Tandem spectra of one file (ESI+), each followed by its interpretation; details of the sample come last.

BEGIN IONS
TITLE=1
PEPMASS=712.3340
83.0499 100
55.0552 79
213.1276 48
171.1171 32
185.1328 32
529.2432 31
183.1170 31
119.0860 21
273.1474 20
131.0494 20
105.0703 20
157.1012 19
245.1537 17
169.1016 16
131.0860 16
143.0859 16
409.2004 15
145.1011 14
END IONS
C38H50NO12+; most likely C38H46O12 as [M+NH4]+. No structure assigned. CE 27.5.
Assigned peaks: m/z 55.0552 C4H7+ | m/z 83.0499 C5H7O+ | m/z 105.0703 C8H9+ | m/z 119.0860 C9H11+ | m/z 131.0494 C9H7O+ | m/z 131.0860 C10H11+ | m/z 143.0859 C11H11+ | m/z 145.1011 C11H13+ | m/z 157.1012 C12H13+ | m/z 169.1016 C13H13+ | m/z 171.1171 C13H15+ | m/z 183.1170 C14H15+ | m/z 185.1328 C14H17+ | m/z 213.1276 C15H17O+ | m/z 245.1537 C16H21O2+ | m/z 529.2432 C29H37O9+ (C9H13NO3 lost)

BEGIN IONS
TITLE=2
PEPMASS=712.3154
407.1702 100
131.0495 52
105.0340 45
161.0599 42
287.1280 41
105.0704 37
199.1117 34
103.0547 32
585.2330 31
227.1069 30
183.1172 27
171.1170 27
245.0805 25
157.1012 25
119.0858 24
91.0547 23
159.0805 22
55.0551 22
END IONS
Low-mass fragments fit 171.1170 C13H15+, 159.0805 C11H11O+, 157.1012 C12H13+, 119.0858 C9H11+, 105.0704 C8H9+, 103.0547 C8H7+, 91.0547 C7H7+. Often a marker: 91.0547 (benzyl or tropylium); isomers are possible. CE 27.5.

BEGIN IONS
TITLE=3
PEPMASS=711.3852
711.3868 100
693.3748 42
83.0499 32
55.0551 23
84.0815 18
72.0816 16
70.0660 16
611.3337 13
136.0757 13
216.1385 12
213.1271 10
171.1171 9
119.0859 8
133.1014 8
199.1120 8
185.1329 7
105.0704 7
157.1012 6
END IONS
Ion formula probably C39H55N2O10+. CE 27.5.
Assigned peaks: m/z 55.0551 C4H7+ | m/z 70.0660 C4H8N+ | m/z 72.0816 C4H10N+ | m/z 83.0499 C5H7O+ | m/z 84.0815 C5H10N+ | m/z 105.0704 C8H9+ | m/z 119.0859 C9H11+ | m/z 133.1014 C10H13+ | m/z 136.0757 C8H10NO+ | m/z 157.1012 C12H13+ | m/z 171.1171 C13H15+ | m/z 185.1329 C14H17+ | m/z 199.1120 C14H15O+ | m/z 213.1271 C15H17O+ | m/z 216.1385 C14H18NO+ | m/z 611.3337 C34H47N2O8+ (C5H8O2 lost) | m/z 693.3748 C39H53N2O9+ (H2O lost) | m/z 711.3868 C39H55N2O10+ precursor

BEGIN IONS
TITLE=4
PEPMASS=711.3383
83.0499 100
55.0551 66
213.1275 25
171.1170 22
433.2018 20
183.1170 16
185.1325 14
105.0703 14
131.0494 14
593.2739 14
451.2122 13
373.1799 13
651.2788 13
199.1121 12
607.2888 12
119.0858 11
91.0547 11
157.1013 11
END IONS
C39H51O12+; most likely C39H50O12 as [M+H]+. No structure assigned. CE 27.5.
Assigned peaks: m/z 55.0551 C4H7+ | m/z 83.0499 C5H7O+ | m/z 91.0547 C7H7+ | m/z 105.0703 C8H9+ | m/z 119.0858 C9H11+ | m/z 131.0494 C9H7O+ | m/z 157.1013 C12H13+ | m/z 171.1170 C13H15+ | m/z 183.1170 C14H15+ | m/z 185.1325 C14H17+ | m/z 199.1121 C14H15O+ | m/z 213.1275 C15H17O+ | m/z 373.1799 C25H25O3+ | m/z 433.2018 C27H29O5+ | m/z 451.2122 C27H31O6+

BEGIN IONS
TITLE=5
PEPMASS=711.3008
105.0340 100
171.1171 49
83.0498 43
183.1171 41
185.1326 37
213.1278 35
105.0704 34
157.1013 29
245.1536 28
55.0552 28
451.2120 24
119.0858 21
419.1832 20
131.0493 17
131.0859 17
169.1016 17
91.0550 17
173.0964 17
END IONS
Low-mass fragments fit 171.1171 C13H15+, 169.1016 C13H13+, 157.1013 C12H13+, 131.0859 C10H11+, 119.0858 C9H11+, 105.0704 C8H9+, 91.0550 C7H7+, 83.0498 C5H7O+. Often a marker: 91.0550 (benzyl or tropylium); isomers are possible. CE 27.5.

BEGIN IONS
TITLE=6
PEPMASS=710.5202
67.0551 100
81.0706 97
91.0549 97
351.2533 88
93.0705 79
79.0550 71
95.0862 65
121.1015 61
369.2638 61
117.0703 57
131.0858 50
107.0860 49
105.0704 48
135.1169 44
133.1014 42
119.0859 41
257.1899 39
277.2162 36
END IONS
Ion formula probably C40H72NO9+. CE 27.5.
Assigned peaks: m/z 67.0551 C5H7+ | m/z 79.0550 C6H7+ | m/z 81.0706 C6H9+ | m/z 91.0549 C7H7+ | m/z 93.0705 C7H9+ | m/z 95.0862 C7H11+ | m/z 105.0704 C8H9+ | m/z 107.0860 C8H11+ | m/z 117.0703 C9H9+ | m/z 119.0859 C9H11+ | m/z 121.1015 C9H13+ | m/z 131.0858 C10H11+ | m/z 133.1014 C10H13+ | m/z 135.1169 C10H15+ | m/z 257.1899 C18H25O+ | m/z 277.2162 C18H29O2+ | m/z 351.2533 C21H35O4+ | m/z 369.2638 C21H37O5+

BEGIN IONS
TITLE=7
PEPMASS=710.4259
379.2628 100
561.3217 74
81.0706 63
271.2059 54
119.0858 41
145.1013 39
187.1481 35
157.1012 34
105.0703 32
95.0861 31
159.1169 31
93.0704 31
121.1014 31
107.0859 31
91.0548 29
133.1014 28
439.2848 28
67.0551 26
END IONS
Tentative formulas, best first: C34H65NO12P+ (score 0.08, explains 96%). Low-mass fragments fit 159.1169 C12H15+, 157.1012 C12H13+, 145.1013 C11H13+, 133.1014 C10H13+, 121.1014 C9H13+, 119.0858 C9H11+, 107.0859 C8H11+, 105.0703 C8H9+, 95.0861 C7H11+, 93.0704 C7H9+, 91.0548 C7H7+, 81.0706 C6H9+. Often a marker: 91.0548 (benzyl or tropylium); isomers are possible. CE 27.5.

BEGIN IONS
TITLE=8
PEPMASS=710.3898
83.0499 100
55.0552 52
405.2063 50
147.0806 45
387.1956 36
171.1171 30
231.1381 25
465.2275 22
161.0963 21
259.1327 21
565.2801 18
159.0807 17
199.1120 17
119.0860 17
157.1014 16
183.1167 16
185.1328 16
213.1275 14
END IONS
Ion formula probably C40H56NO10+. CE 27.5.
Assigned peaks: m/z 55.0552 C4H7+ | m/z 83.0499 C5H7O+ | m/z 119.0860 C9H11+ | m/z 147.0806 C10H11O+ | m/z 157.1014 C12H13+ | m/z 159.0807 C11H11O+ | m/z 161.0963 C11H13O+ | m/z 171.1171 C13H15+ | m/z 183.1167 C14H15+ | m/z 185.1328 C14H17+ | m/z 199.1120 C14H15O+ | m/z 213.1275 C15H17O+ | m/z 231.1381 C15H19O2+ | m/z 259.1327 C16H19O3+ | m/z 387.1956 C26H27O3+ | m/z 405.2063 C26H29O4+ | m/z 465.2275 C28H33O6+ | m/z 565.2801 C33H41O8+ (C7H15NO2 lost)

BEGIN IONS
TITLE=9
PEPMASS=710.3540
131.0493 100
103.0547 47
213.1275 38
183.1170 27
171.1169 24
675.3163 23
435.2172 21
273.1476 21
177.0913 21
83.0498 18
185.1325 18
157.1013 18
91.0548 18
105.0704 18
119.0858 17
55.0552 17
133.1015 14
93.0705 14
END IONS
Ion formula probably C39H52NO11+. CE 27.5.
Assigned peaks: m/z 55.0552 C4H7+ | m/z 83.0498 C5H7O+ | m/z 91.0548 C7H7+ | m/z 93.0705 C7H9+ | m/z 103.0547 C8H7+ | m/z 105.0704 C8H9+ | m/z 119.0858 C9H11+ | m/z 131.0493 C9H7O+ | m/z 133.1015 C10H13+ | m/z 157.1013 C12H13+ | m/z 171.1169 C13H15+ | m/z 177.0913 C11H13O2+ | m/z 183.1170 C14H15+ | m/z 185.1325 C14H17+ | m/z 213.1275 C15H17O+ | m/z 435.2172 C27H31O5+ | m/z 675.3163 C39H47O10+ (H2O + NH3 lost)

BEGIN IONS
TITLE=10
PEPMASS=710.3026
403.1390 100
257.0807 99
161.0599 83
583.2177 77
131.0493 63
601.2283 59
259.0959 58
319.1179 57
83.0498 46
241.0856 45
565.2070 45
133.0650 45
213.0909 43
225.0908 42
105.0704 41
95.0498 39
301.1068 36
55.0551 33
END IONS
Ion formula probably C34H48NO15+. CE 27.5.
Assigned peaks: m/z 55.0551 C4H7+ | m/z 83.0498 C5H7O+ | m/z 95.0498 C6H7O+ | m/z 105.0704 C8H9+ | m/z 131.0493 C9H7O+ | m/z 133.0650 C9H9O+ | m/z 161.0599 C10H9O2+ | m/z 213.0909 C14H13O2+ | m/z 225.0908 C15H13O2+ | m/z 257.0807 C15H13O4+ | m/z 319.1179 C17H19O6+ | m/z 403.1390 C21H23O8+ | m/z 565.2070 C31H33O10+ (C3H15NO5 lost) | m/z 583.2177 C31H35O11+ (C3H13NO4 lost) | m/z 601.2283 C31H37O12+ (C3H11NO3 lost)

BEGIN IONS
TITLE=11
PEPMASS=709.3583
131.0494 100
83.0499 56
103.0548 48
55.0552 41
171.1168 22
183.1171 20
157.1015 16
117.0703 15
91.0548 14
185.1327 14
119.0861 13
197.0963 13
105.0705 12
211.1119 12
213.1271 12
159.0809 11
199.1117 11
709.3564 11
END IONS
Ion formula probably C40H53O11+. CE 27.5.
Assigned peaks: m/z 55.0552 C4H7+ | m/z 83.0499 C5H7O+ | m/z 91.0548 C7H7+ | m/z 103.0548 C8H7+ | m/z 105.0705 C8H9+ | m/z 117.0703 C9H9+ | m/z 119.0861 C9H11+ | m/z 131.0494 C9H7O+ | m/z 157.1015 C12H13+ | m/z 159.0809 C11H11O+ | m/z 171.1168 C13H15+ | m/z 183.1171 C14H15+ | m/z 185.1327 C14H17+ | m/z 197.0963 C14H13O+ | m/z 199.1117 C14H15O+ | m/z 211.1119 C15H15O+ | m/z 213.1271 C15H17O+ | m/z 709.3564 C40H53O11+ precursor

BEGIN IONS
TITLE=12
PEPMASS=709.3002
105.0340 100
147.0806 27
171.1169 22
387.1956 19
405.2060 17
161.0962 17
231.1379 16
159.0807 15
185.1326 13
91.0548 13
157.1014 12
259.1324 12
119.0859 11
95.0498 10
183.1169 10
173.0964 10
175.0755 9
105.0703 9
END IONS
Ion formula probably C42H45O10+. CE 27.5.
Assigned peaks: m/z 91.0548 C7H7+ | m/z 95.0498 C6H7O+ | m/z 105.0340 C7H5O+ | m/z 105.0703 C8H9+ | m/z 119.0859 C9H11+ | m/z 147.0806 C10H11O+ | m/z 157.1014 C12H13+ | m/z 159.0807 C11H11O+ | m/z 161.0962 C11H13O+ | m/z 171.1169 C13H15+ | m/z 173.0964 C12H13O+ | m/z 175.0755 C11H11O2+ | m/z 183.1169 C14H15+ | m/z 185.1326 C14H17+ | m/z 231.1379 C15H19O2+ | m/z 387.1956 C26H27O3+ | m/z 405.2060 C26H29O4+

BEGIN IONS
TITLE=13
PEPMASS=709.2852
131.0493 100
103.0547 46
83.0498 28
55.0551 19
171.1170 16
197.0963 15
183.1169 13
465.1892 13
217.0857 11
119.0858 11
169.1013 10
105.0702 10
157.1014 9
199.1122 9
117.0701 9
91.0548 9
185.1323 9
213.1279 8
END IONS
Low-mass fragments fit 171.1170 C13H15+, 169.1013 C13H13+, 157.1014 C12H13+, 119.0858 C9H11+, 117.0701 C9H9+, 105.0702 C8H9+, 103.0547 C8H7+, 91.0548 C7H7+, 83.0498 C5H7O+. CE 27.5.

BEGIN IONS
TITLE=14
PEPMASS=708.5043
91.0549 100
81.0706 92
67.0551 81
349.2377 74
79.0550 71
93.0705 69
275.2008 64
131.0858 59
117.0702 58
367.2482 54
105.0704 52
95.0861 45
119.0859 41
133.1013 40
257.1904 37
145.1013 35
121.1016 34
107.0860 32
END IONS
C40H70NO9+; most likely C40H66O9 as [M+NH4]+. No structure assigned. CE 27.5.
Assigned peaks: m/z 67.0551 C5H7+ | m/z 79.0550 C6H7+ | m/z 81.0706 C6H9+ | m/z 91.0549 C7H7+ | m/z 93.0705 C7H9+ | m/z 95.0861 C7H11+ | m/z 105.0704 C8H9+ | m/z 107.0860 C8H11+ | m/z 117.0702 C9H9+ | m/z 119.0859 C9H11+ | m/z 121.1016 C9H13+ | m/z 131.0858 C10H11+ | m/z 133.1013 C10H13+ | m/z 145.1013 C11H13+ | m/z 257.1904 C18H25O+ | m/z 275.2008 C18H27O2+ | m/z 349.2377 C21H33O4+ | m/z 367.2482 C21H35O5+

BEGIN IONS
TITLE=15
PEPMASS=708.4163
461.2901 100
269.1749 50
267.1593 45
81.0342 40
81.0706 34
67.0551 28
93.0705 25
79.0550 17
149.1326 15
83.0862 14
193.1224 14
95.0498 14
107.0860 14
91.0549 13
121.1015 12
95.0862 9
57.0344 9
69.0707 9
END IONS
Ion formula probably C34H62NO14+. CE 27.5.
Assigned peaks: m/z 57.0344 C3H5O+ | m/z 67.0551 C5H7+ | m/z 69.0707 C5H9+ | m/z 79.0550 C6H7+ | m/z 81.0342 C5H5O+ | m/z 81.0706 C6H9+ | m/z 83.0862 C6H11+ | m/z 91.0549 C7H7+ | m/z 93.0705 C7H9+ | m/z 95.0498 C6H7O+ | m/z 95.0862 C7H11+ | m/z 107.0860 C8H11+ | m/z 121.1015 C9H13+ | m/z 149.1326 C11H17+ | m/z 193.1224 C12H17O2+ | m/z 267.1593 C15H23O4+ | m/z 269.1749 C15H25O4+

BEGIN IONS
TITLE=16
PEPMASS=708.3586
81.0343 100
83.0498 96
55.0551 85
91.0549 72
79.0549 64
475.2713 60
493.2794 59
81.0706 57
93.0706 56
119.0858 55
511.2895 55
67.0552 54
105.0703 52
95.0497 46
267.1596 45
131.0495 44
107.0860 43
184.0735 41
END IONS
Low-mass fragments fit 119.0858 C9H11+, 107.0860 C8H11+, 105.0703 C8H9+, 95.0497 C6H7O+, 93.0706 C7H9+, 91.0549 C7H7+, 83.0498 C5H7O+, 81.0706 C6H9+, 79.0549 C6H7+. Often a marker: 91.0549 (benzyl or tropylium); isomers are possible. CE 27.5.

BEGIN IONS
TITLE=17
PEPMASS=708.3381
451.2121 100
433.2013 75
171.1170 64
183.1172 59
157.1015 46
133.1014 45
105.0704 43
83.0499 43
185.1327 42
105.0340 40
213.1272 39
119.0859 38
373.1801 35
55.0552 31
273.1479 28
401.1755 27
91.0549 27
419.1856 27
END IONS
Tentative formulas, best first: C39H50NO11+ (score 0.38, explains 82%). Low-mass fragments fit 171.1170 C13H15+, 157.1015 C12H13+, 133.1014 C10H13+, 119.0859 C9H11+, 105.0704 C8H9+, 91.0549 C7H7+. Often a marker: 91.0549 (benzyl or tropylium); isomers are possible. CE 27.5.

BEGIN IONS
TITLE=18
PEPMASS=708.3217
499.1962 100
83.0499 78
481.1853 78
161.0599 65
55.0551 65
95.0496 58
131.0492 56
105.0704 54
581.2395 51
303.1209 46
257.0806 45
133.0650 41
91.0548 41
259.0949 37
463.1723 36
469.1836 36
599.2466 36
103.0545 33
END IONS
Low-mass fragments fit 105.0704 C8H9+, 103.0545 C8H7+, 95.0496 C6H7O+, 91.0548 C7H7+, 83.0499 C5H7O+. Often a marker: 91.0548 (benzyl or tropylium); isomers are possible. CE 27.5.

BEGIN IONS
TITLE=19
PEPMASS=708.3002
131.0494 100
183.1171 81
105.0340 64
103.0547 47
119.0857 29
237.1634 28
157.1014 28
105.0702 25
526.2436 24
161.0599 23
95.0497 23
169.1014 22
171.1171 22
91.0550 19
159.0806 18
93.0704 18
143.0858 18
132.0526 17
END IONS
Low-mass fragments fit 171.1171 C13H15+, 169.1014 C13H13+, 157.1014 C12H13+, 143.0858 C11H11+, 119.0857 C9H11+, 105.0702 C8H9+, 103.0547 C8H7+, 95.0497 C6H7O+, 93.0704 C7H9+, 91.0550 C7H7+. Often a marker: 91.0550 (benzyl or tropylium); isomers are possible. CE 27.5.

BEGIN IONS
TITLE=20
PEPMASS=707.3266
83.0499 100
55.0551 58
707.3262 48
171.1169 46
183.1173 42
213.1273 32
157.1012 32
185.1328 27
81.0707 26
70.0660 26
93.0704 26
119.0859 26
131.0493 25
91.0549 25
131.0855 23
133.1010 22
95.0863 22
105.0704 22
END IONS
Low-mass fragments fit 171.1169 C13H15+, 157.1012 C12H13+, 133.1010 C10H13+, 131.0855 C10H11+, 119.0859 C9H11+, 105.0704 C8H9+, 95.0863 C7H11+, 93.0704 C7H9+, 91.0549 C7H7+, 83.0499 C5H7O+. Often a marker: 91.0549 (benzyl or tropylium); isomers are possible. CE 27.5.

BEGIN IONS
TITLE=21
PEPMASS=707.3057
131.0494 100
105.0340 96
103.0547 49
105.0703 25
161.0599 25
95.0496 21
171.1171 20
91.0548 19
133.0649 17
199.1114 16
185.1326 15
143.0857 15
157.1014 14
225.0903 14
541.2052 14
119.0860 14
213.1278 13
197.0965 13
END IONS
Low-mass fragments fit 171.1171 C13H15+, 157.1014 C12H13+, 143.0857 C11H11+, 119.0860 C9H11+, 105.0703 C8H9+, 103.0547 C8H7+, 95.0496 C6H7O+, 91.0548 C7H7+. Often a marker: 91.0548 (benzyl or tropylium); isomers are possible. CE 27.5.

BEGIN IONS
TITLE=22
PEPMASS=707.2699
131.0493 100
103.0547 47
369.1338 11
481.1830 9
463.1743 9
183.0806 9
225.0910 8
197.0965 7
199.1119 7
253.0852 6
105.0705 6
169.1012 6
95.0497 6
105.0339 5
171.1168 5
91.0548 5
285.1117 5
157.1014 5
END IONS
Low-mass fragments fit 169.1012 C13H13+, 105.0705 C8H9+, 103.0547 C8H7+, 95.0497 C6H7O+. CE 27.5.

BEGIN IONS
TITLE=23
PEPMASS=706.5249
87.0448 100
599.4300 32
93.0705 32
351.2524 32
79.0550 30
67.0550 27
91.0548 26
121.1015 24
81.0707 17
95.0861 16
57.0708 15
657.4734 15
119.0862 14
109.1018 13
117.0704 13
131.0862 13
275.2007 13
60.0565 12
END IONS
Ion formula probably C41H72NO8+. CE 27.5.
Assigned peaks: m/z 57.0708 C4H9+ | m/z 67.0550 C5H7+ | m/z 79.0550 C6H7+ | m/z 81.0707 C6H9+ | m/z 87.0448 C4H7O2+ | m/z 91.0548 C7H7+ | m/z 93.0705 C7H9+ | m/z 95.0861 C7H11+ | m/z 109.1018 C8H13+ | m/z 117.0704 C9H9+ | m/z 119.0862 C9H11+ | m/z 121.1015 C9H13+ | m/z 131.0862 C10H11+ | m/z 275.2007 C18H27O2+ | m/z 657.4734 C40H65O7+ (CH7NO lost)

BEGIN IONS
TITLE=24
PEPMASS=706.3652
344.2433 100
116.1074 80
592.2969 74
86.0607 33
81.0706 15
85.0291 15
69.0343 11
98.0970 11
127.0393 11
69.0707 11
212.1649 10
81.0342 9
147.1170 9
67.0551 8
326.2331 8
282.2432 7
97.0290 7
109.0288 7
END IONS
Tentative formulas, best first: C33H56NO15+ (score 0.62, explains 89%). Assuming C33H56NO15+: fragments: 592.2969 C27H46NO13+, 344.2433 C18H34NO5+, 326.2331 C18H32NO4+, 282.2432 C17H32NO2+, 212.1649 C12H22NO2+, 147.1170 C11H15+, 127.0393 C6H7O3+, 109.0288 C6H5O2+, 97.0290 C5H5O2+, 85.0291 C4H5O2+, 81.0706 C6H9+, 81.0342 C5H5O+, 69.0707 C5H9+, 69.0343 C4H5O+, 67.0551 C5H7+. CE 27.5.

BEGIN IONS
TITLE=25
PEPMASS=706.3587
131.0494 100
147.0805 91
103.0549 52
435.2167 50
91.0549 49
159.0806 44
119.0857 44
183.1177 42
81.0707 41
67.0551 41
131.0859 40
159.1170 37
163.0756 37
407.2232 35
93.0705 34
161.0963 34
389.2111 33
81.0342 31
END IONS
Tentative formulas, best first: C40H52NO10+ (score 0.42, explains 90%). Low-mass fragments fit 159.1170 C12H15+, 147.0805 C10H11O+, 131.0859 C10H11+, 119.0857 C9H11+, 103.0549 C8H7+, 93.0705 C7H9+, 91.0549 C7H7+, 81.0342 C5H5O+. Often a marker: 91.0549 (benzyl or tropylium); isomers are possible. CE 27.5.

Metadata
Source given for the study: Melia azedarach
Acquired on: Q Exactive
Dataset: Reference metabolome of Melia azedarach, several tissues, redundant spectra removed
